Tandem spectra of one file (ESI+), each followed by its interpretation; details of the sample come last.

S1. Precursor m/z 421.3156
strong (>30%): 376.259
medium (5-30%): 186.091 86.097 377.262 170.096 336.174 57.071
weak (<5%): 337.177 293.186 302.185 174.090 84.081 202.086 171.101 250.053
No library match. Ranked ion formulas (unconfirmed): C23H41N4O3+ (65% of fragment height). Precursor loses C2H7N to 376.259. Fragments with one fitting formula: 170.096 C12H12N+, 86.097 C5H12N+, 57.071 C4H9+. Elutes at 18.8 min.

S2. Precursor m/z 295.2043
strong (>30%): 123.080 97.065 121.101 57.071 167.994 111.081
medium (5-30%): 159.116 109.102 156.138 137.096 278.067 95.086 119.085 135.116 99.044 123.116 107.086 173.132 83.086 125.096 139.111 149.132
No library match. No confident formula. Fragments with one fitting formula: 125.096 C8H13O+, 123.080 C8H11O+, 121.101 C9H13+, 119.085 C9H11+, 111.081 C7H11O+, 109.102 C8H13+, 107.086 C8H11+, 97.065 C6H9O+, 95.086 C7H11+, 83.086 C6H11+. Elutes at 19.5 min.

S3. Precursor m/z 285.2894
strong (>30%): 240.232 [C15H30NO+]
medium (5-30%): 285.289 [precursor] 241.235
weak (<5%): 86.097 57.070 109.101 99.081 267.195 249.184 95.086 151.111
Likely N-[3-(Dimethylamino)propyl]dodecanamide, CCCCCCCCCCCC(=O)NCCCN(C)C or a close isomer (C17H36N2O, [M+H]+). Likely class: Fatty Acyls. Elutes at 19.7 min.
Candidates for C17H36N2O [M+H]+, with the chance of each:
0.90 N-[3-(Dimethylamino)propyl]dodecanamide, CCCCCCCCCCCC(=O)NCCCN(C)C
0.10 other

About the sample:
Source given for the study: environmental samples
Run details: method: carboxylic derivatization
Dataset: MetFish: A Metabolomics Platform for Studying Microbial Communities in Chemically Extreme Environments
